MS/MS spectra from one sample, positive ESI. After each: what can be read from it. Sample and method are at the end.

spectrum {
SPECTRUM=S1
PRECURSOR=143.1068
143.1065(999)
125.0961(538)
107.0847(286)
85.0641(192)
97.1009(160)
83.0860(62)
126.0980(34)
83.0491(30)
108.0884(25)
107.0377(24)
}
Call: Likely formula C8H14O2 ([M+H]+, ion C8H15O2+). This scan alone may not settle the call. (p = 0.92). RT = 1.0 min.
Possible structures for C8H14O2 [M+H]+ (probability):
0.09 gamma-Octanolactone, CCCCC1CCC(=O)O1
0.04 3,6-Octanedione, CCC(=O)CCC(=O)CC
0.03 6-methylheptane-2,5-dione, CC(=O)CCC(=O)C(C)C
0.03 3-methylheptane-2,6-dione, CC(=O)CCC(C)C(C)=O
0.03 2,5-Octanedione, CCCC(=O)CCC(C)=O
0.78 other
Peak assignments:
m/z 83.0491 C5H7O+ (C3H8O lost)
m/z 83.0860 C6H11+ (C2H4O2 lost)
m/z 85.0641 C5H9O+ (C3H6O lost)
m/z 97.1009 C7H13+ (CH2O2 lost)
m/z 107.0847 C8H11+ (2 H2O lost)
m/z 125.0961 C8H13O+ (H2O lost)
m/z 143.1065 precursor

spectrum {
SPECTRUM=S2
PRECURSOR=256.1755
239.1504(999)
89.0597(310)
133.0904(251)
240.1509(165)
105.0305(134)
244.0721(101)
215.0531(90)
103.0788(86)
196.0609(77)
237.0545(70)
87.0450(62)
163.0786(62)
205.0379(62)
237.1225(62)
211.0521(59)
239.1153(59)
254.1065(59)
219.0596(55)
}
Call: Ion formula probably C10H26NO6+. This ion alone may not settle the call. RT = 1.0 min

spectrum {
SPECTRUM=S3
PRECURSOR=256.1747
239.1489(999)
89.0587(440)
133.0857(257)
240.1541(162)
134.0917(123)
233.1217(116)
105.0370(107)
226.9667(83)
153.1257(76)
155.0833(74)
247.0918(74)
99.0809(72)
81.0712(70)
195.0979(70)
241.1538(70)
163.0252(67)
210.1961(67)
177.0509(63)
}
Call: Losses from the precursor: NH3 to 239.1489. Low-mass fragments fit 99.0809 C6H11O+. No confident formula. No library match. RT = 1.1 min

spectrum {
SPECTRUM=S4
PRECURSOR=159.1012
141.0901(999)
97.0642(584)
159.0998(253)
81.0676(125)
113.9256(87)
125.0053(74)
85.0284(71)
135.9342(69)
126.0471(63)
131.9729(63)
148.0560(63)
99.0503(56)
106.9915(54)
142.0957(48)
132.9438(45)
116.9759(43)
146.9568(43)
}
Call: Likely formula C8H14O3 ([M+H]+, ion C8H15O3+). This scan alone may not settle the call. (p = 0.91). RT = 1.1 min.
Peak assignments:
m/z 85.0284 C4H5O2+ (C4H10O lost)
m/z 97.0642 C6H9O+ (C2H6O2 lost)
m/z 141.0901 C8H13O2+ (H2O lost)
m/z 159.0998 precursor

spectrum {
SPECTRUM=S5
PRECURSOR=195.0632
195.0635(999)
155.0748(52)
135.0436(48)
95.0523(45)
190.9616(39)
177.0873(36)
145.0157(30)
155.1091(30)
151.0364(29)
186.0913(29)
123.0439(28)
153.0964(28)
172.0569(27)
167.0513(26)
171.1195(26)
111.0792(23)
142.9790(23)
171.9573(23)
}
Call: Ion formula probably C8H12NaO4+. This scan alone may not settle the call. RT = 1.2 min

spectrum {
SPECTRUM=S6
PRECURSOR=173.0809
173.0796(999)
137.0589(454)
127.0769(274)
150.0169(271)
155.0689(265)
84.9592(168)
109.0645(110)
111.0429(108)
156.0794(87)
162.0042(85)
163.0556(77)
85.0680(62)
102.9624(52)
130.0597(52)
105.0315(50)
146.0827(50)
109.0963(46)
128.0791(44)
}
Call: Likely formula C8H12O4 ([M+H]+, ion C8H13O4+). RT = 1.3 min

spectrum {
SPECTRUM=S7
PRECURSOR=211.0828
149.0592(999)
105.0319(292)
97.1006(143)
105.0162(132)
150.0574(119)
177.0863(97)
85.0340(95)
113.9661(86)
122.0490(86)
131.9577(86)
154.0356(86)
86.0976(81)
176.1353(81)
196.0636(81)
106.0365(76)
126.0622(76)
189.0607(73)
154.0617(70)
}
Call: Ion formula probably C8H11N4O3+. This spectrum alone may not be enough to confirm it. (p = 0.76). RT = 1.3 min.
Possible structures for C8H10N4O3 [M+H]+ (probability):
0.30 1,3,7-trimethyluric acid, Cn1c(=O)c2c(nc(O)n2C)n(C)c1=O
0.09 1,7,9-trimethyl-3H-purine-2,6,8-trione, Cn1c(=O)[nH]c2c(c1=O)n(C)c(=O)n2C
0.07 1,3,9-trimethyluric acid, Cn1c(=O)c2[nH]c(=O)n(C)c2n(C)c1=O
0.54 other
Peak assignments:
m/z 105.0319 C5H3N3+•
m/z 149.0592 C7H7N3O+•
m/z 154.0617 C6H8N3O2+ (C2H3NO lost)

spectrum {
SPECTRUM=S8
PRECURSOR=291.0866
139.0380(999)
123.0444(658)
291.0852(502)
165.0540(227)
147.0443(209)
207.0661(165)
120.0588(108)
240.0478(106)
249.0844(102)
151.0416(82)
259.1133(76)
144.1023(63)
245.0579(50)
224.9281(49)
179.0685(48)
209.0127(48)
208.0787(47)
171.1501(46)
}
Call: Composition C15H15O6+; not identified further. This scan alone may not settle the call. RT = 1.4 min

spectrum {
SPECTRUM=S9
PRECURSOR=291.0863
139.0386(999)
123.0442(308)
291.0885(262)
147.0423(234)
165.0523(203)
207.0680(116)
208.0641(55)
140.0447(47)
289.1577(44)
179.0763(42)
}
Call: [M+H]+ of C15H14O6; a weak lead is epicatechin, Oc1cc(O)c2c(c1)OC(c1ccc(O)c(O)c1)C(O)C2 or something close to it. This scan alone may not settle the call. (p = 0.51). RT = 1.5 min.
Possible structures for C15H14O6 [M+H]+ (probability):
0.31 epicatechin, Oc1cc(O)c2c(c1)OC(c1ccc(O)c(O)c1)C(O)C2
0.05 2-(2,3-dihydroxyphenyl)-3,4-dihydro-2H-chromene-3,5,7-triol, Oc1cc(O)c2c(c1)OC(c1cccc(O)c1O)C(O)C2
0.64 other
Peak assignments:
m/z 123.0442 C7H7O2+
m/z 139.0386 C7H7O3+
m/z 291.0885 precursor

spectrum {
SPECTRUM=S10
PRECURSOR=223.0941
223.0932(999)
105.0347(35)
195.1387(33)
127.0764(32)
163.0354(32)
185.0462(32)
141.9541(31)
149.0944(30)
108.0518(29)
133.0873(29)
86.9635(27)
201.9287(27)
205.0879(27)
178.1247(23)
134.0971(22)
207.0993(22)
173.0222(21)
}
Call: Ion formula probably C10H16NaO4+. This scan alone may not settle the call. RT = 1.5 min

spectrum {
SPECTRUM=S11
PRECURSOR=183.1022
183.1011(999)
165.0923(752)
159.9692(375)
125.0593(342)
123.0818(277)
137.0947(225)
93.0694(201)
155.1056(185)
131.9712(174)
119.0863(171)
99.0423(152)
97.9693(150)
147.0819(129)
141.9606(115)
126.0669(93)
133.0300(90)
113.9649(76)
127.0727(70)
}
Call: Composition C10H15O3+; not identified further. This scan alone may not settle the call. RT = 1.5 min

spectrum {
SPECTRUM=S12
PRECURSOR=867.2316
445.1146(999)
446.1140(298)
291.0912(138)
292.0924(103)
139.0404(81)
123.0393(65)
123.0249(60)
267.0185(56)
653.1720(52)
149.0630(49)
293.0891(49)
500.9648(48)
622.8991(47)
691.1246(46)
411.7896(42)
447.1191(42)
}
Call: Ion formula probably C40H44NaO20+. (p = 0.83). RT = 1.5 min.
Peak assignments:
m/z 267.0185 C4H11O13+
m/z 291.0912 C8H19O11+
m/z 292.0924 C13H17NaO6+•
m/z 653.1720 C29H33O17+
m/z 691.1246 C32H28NaO16+

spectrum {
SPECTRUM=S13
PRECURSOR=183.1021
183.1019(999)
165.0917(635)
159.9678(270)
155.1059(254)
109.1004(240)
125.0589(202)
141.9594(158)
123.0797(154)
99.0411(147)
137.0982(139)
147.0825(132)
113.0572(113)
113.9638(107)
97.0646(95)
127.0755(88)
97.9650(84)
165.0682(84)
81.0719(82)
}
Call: Likely formula C10H14O3 ([M+H]+, ion C10H15O3+). This scan alone may not settle the call. (p = 0.84). RT = 1.5 min.
Peak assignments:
m/z 97.0646 C6H9O+ (C4H6O2 lost)
m/z 109.1004 C8H13+ (C2H2O3 lost)
m/z 123.0797 C8H11O+ (C2H4O2 lost)
m/z 125.0589 C7H9O2+ (C3H6O lost)
m/z 127.0755 C7H11O2+ (C3H4O lost)
m/z 155.1059 C9H15O2+ (CO lost)
m/z 165.0917 C10H13O2+ (H2O lost)
m/z 183.1019 precursor

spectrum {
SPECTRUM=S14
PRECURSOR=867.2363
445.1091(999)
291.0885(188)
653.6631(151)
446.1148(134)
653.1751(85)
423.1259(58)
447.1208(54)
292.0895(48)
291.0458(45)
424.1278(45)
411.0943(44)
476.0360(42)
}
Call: Ion formula probably C40H44NaO20+. This scan alone may not settle the call. (p = 0.82). RT = 1.5 min.
Peak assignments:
m/z 423.1259 C18H24NaO10+
m/z 445.1091 C20H22NaO10+

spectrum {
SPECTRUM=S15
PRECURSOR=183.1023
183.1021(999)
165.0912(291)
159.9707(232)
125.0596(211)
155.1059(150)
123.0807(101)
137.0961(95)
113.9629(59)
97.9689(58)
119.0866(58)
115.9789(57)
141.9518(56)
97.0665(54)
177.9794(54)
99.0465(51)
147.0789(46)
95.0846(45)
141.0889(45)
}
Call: Likely formula C10H14O3 ([M+H]+, ion C10H15O3+). (p = 0.81). RT = 1.5 min.
Peak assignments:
m/z 95.0846 C7H11+ (C3H4O3 lost)
m/z 123.0807 C8H11O+ (C2H4O2 lost)
m/z 125.0596 C7H9O2+ (C3H6O lost)
m/z 137.0961 C9H13O+ (CH2O2 lost)
m/z 155.1059 C9H15O2+ (CO lost)
m/z 165.0912 C10H13O2+ (H2O lost)
m/z 183.1021 precursor

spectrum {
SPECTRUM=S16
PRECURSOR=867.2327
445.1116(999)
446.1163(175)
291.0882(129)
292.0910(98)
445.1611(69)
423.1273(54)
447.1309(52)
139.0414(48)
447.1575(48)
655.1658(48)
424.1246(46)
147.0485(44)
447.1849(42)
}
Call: Ion formula probably C40H44NaO20+. (p = 0.72). RT = 1.5 min.
Peak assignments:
m/z 445.1611 C25H26NaO6+
m/z 447.1309 C13H28NaO15+

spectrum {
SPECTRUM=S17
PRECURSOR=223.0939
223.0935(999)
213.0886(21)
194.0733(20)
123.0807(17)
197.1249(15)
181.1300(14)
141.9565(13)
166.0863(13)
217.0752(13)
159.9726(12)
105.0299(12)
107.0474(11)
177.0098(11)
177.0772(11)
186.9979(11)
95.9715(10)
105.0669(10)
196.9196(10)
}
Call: Ion formula probably C10H16NaO4+. This scan alone may not settle the call. RT = 1.5 min

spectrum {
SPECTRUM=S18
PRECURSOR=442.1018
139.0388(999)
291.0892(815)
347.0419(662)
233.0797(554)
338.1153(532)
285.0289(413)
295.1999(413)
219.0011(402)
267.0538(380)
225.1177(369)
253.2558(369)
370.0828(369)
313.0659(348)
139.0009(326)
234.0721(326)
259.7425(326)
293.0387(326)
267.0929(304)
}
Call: Low-mass fragments fit 139.0388 C7H7O3+. No confident formula. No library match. RT = 1.5 min

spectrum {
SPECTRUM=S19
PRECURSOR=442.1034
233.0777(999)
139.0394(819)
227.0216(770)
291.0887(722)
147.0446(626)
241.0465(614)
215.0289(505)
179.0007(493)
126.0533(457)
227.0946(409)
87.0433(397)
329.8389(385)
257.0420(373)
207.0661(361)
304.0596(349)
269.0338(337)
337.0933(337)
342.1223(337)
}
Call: Low-mass fragments fit 139.0394 C7H7O3+. No confident formula. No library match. RT = 1.6 min

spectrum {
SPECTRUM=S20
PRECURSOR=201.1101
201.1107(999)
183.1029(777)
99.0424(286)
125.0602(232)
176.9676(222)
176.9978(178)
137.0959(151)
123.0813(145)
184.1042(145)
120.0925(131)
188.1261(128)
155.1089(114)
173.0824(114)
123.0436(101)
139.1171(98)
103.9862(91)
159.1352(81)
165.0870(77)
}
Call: Low-mass fragments fit 137.0959 C9H13O+, 125.0602 C7H9O2+. No confident formula. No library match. RT = 1.6 min

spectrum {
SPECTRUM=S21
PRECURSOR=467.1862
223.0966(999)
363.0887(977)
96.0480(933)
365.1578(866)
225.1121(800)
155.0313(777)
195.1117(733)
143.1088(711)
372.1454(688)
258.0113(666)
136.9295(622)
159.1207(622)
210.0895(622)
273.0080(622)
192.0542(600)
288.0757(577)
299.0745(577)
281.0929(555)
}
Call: [M+H]+ of C23H26N6O3S; best candidate, uncertain: Rogaratinib, COCc1c(-c2cc3cc(C)cc(OC)c3s2)c2c(N)ncnn2c1CN1CCNC(=O)C1. This scan alone may not settle the call. (p = 0.51). RT = 1.7 min.
Possible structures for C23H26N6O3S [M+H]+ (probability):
0.51 Rogaratinib, COCc1c(-c2cc3cc(C)cc(OC)c3s2)c2c(N)ncnn2c1CN1CCNC(=O)C1
0.49 other
Peak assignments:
m/z 159.1207 C9H19S+
m/z 195.1117 C8H13N5O+•
m/z 281.0929 C16H13N2O3+
m/z 299.0745 C17H15O3S+
m/z 372.1454 C21H18N5O2+ (C2H9NOS lost)

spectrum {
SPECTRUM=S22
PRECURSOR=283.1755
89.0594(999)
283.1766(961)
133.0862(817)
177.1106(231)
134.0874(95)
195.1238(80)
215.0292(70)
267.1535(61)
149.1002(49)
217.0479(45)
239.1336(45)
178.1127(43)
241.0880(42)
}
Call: [M+H]+ of C12H26O7; best candidate, uncertain: Hexaethylene glycol, OCCOCCOCCOCCOCCOCCO. This scan alone may not settle the call. (p = 0.54). RT = 1.8 min.
Possible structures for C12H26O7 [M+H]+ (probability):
0.54 Hexaethylene glycol, OCCOCCOCCOCCOCCOCCO
0.46 other
Peak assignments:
m/z 89.0594 C4H9O2+
m/z 133.0862 C6H13O3+
m/z 283.1766 precursor

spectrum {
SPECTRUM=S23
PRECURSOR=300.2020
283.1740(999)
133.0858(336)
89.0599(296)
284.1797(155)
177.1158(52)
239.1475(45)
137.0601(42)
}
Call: [M+NH4]+ of C12H26O7; best candidate, uncertain: Hexaethylene glycol, OCCOCCOCCOCCOCCOCCO. This scan alone may not settle the call. (p = 0.54). RT = 1.8 min.
Possible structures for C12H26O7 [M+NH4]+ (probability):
0.54 Hexaethylene glycol, OCCOCCOCCOCCOCCOCCO
0.46 other
Peak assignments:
m/z 89.0599 C4H9O2+
m/z 133.0858 C6H13O3+
m/z 137.0601 C8H9O2+
m/z 283.1740 C12H27O7+ (NH3 lost)

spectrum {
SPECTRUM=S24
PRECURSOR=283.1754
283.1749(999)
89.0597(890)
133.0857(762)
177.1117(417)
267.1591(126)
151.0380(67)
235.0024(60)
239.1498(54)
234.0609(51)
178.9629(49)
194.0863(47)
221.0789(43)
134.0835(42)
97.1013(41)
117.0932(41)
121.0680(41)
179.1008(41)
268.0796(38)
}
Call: [M+H]+ of C12H26O7; best candidate, uncertain: Hexaethylene glycol, OCCOCCOCCOCCOCCOCCO. This scan alone may not settle the call. (p = 0.54). RT = 1.8 min.
Possible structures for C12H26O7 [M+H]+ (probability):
0.54 Hexaethylene glycol, OCCOCCOCCOCCOCCOCCO
0.46 other
Peak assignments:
m/z 89.0597 C4H9O2+
m/z 97.1013 C7H13+
m/z 133.0857 C6H13O3+
m/z 177.1117 C8H17O4+
m/z 239.1498 C10H23O6+ (C2H4O lost)
m/z 283.1749 precursor

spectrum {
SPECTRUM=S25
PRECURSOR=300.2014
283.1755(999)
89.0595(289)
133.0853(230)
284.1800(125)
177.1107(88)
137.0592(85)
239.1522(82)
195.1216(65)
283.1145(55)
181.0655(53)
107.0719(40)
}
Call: [M+NH4]+ of C12H26O7; best candidate, uncertain: Hexaethylene glycol, OCCOCCOCCOCCOCCOCCO. This scan alone may not settle the call. (p = 0.54). RT = 1.8 min.
Possible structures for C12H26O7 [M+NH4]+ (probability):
0.54 Hexaethylene glycol, OCCOCCOCCOCCOCCOCCO
0.46 other
Peak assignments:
m/z 89.0595 C4H9O2+
m/z 133.0853 C6H13O3+
m/z 137.0592 C8H9O2+
m/z 283.1755 C12H27O7+ (NH3 lost)

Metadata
Organism: Homo sapiens
Mass spectrometer: maXis
Sample: material: feces
Dataset: Danone fermentation study
MassIVE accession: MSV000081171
